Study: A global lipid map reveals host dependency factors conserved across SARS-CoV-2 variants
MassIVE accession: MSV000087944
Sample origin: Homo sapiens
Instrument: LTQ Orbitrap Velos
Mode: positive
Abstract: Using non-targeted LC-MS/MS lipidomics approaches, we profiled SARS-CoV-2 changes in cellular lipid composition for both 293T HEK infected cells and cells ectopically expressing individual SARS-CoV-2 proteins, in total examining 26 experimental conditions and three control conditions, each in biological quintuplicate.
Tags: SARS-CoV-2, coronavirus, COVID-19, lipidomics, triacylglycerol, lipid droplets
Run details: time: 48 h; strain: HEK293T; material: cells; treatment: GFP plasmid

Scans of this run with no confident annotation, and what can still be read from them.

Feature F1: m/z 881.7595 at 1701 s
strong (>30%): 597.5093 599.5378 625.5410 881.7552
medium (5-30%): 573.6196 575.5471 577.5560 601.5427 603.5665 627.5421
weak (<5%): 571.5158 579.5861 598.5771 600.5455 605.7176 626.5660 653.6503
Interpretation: Ion C55H102NaO6+, likely [M+Na]+ of C55H102O6; structure open. Likely class: Glycerolipids. This scan alone may not settle the call.
Peak formulas, by exact mass: 599.5378 = C38H72NaO3+ | 881.7552 = precursor

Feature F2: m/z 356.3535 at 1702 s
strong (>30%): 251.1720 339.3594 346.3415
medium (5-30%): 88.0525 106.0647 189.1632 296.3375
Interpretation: Best ion formula, uncertain: C22H46NO2+. Some main peaks are unassigned, so the spectrum may be mixed.

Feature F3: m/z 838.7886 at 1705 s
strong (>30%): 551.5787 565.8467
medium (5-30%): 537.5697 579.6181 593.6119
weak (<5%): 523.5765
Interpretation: Best ion formula, uncertain: C52H104NO6+. Some main peaks are unassigned, so the spectrum may be mixed.

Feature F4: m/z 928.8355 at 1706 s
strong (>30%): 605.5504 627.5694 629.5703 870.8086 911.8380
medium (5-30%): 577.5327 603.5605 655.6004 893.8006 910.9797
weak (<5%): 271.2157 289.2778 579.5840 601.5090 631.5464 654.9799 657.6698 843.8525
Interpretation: The ion is C59H110NO6+.

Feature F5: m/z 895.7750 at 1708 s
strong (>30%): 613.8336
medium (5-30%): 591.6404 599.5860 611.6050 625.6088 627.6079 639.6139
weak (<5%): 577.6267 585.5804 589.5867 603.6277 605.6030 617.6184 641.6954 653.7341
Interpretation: The ion is C56H104NaO6+. This scan alone may not settle the call. Some main peaks are unassigned, so the spectrum may be mixed.

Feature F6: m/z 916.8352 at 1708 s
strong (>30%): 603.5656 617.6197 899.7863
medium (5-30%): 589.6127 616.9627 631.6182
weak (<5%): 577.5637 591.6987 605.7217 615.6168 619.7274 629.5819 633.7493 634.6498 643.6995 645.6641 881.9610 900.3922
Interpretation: Best ion formula, uncertain: C58H110NO6+.

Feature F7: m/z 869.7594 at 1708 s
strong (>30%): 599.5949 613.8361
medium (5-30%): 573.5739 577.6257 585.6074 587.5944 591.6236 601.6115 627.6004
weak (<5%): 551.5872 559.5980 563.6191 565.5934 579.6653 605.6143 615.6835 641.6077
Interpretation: Best ion formula, uncertain: C56H101O6+. This scan alone may not settle the call.

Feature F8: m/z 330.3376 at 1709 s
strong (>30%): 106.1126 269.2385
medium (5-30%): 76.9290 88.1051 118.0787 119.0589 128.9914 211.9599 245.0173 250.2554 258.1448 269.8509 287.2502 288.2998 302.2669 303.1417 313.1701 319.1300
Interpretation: Best ion formula, uncertain: C20H44NO2+. Some main peaks are unassigned, so the spectrum may be mixed.

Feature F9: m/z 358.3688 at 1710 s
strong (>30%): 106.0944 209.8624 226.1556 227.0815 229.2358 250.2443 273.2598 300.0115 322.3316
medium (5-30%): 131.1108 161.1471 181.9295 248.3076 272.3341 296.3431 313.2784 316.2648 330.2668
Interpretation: Best ion formula, uncertain: C22H48NO2+. Some main peaks are unassigned, so the spectrum may be mixed.

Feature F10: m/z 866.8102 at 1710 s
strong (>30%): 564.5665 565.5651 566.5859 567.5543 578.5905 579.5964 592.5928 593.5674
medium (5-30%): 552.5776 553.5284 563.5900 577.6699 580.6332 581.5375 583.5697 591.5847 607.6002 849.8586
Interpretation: Best ion formula, uncertain: C54H106NO6+. The selected precursor is its M+2 isotope peak.

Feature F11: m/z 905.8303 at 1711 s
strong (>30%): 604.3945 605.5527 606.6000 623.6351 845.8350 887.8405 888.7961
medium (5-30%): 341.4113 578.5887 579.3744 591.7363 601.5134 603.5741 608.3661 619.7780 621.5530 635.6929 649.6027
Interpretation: Best ion formula, uncertain: C56H109N2O6+. Another ion of the same compound would help confirm this.

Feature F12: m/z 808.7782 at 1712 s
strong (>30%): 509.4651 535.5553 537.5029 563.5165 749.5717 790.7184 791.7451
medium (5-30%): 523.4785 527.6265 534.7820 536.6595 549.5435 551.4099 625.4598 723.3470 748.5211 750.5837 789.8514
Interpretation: Best ion formula, uncertain: C51H102NO5+. This scan alone may not settle the call. Some main peaks are unassigned, so the spectrum may be mixed.

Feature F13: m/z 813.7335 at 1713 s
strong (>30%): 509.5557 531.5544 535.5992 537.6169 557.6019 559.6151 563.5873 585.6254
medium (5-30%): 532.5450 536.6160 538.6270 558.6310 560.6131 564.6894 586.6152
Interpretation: Best ion formula, uncertain: C51H98NaO5+. Another ion of the same compound would help confirm this.

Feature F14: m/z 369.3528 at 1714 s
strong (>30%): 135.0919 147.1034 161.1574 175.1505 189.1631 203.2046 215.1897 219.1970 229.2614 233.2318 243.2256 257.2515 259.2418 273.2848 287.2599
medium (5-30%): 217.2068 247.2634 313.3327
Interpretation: Best ion formula, uncertain: C27H45+. This scan alone may not settle the call. Some main peaks are unassigned, so the spectrum may be mixed.

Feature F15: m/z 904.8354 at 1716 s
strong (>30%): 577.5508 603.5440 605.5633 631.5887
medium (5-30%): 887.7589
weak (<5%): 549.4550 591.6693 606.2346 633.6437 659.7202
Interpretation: Best ion formula, uncertain: C57H110NO6+. This scan alone may not settle the call.

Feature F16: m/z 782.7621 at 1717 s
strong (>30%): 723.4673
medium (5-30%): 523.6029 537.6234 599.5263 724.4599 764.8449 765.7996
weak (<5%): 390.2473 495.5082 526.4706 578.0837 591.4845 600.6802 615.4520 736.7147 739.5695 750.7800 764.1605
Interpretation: Best ion formula, uncertain: C49H100NO5+. This scan alone may not settle the call. Some main peaks are unassigned, so the spectrum may be mixed.

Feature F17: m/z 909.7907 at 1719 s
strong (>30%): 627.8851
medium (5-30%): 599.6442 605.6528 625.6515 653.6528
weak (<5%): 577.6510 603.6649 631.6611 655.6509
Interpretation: The ion is C57H106NaO6+. This scan alone may not settle the call.

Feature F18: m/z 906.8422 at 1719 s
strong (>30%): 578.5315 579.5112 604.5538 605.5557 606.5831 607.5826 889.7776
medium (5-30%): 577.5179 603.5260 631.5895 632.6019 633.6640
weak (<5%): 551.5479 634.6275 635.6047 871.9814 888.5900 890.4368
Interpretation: Best ion formula, uncertain: C57H110NO6+. The selected precursor is its M+2 isotope peak.

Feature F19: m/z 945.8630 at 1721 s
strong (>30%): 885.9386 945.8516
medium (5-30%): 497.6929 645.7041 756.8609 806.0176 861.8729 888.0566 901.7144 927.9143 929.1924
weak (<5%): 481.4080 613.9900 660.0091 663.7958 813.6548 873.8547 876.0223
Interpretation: Best ion formula, uncertain: C59H113N2O6+. Another ion of the same compound would help confirm this.

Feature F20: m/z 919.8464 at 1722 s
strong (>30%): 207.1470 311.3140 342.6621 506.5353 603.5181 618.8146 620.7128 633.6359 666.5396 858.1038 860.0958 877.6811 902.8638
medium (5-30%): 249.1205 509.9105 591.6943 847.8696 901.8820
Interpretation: Best ion formula, uncertain: C57H111N2O6+. Another ion of the same compound would help confirm this.

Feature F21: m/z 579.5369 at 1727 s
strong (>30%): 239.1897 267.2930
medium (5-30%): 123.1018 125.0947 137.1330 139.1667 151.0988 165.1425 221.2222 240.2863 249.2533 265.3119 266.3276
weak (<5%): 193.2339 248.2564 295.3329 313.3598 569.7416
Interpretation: The ion is C37H71O4+. This scan alone may not settle the call. Some main peaks are unassigned, so the spectrum may be mixed.

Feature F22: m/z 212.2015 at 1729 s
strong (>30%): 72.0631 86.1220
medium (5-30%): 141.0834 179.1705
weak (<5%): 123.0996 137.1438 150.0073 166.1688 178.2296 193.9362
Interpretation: Best ion formula, uncertain: C13H26NO+. Some main peaks are unassigned, so the spectrum may be mixed.

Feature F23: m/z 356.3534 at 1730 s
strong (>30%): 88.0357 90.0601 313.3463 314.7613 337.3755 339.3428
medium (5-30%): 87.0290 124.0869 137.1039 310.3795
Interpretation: The ion is C22H46NO2+. Some main peaks are unassigned, so the spectrum may be mixed.

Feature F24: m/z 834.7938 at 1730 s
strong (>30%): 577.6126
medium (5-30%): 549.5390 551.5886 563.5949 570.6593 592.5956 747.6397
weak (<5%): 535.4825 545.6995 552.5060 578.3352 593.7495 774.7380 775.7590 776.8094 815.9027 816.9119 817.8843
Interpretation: Best ion formula, uncertain: C53H104NO5+.

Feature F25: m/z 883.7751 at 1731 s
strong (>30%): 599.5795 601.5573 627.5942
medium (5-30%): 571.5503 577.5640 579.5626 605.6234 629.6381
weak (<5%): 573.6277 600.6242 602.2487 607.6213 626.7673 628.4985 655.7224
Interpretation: Ion C55H104NaO6+, likely [M+Na]+ of C55H104O6; structure open. Likely class: Glycerolipids. This scan alone may not settle the call.
Peak formulas, by exact mass: 599.5795 = C41H75O2+ | 601.5573 = C40H73O3+ | 627.5942 = C39H79O5+
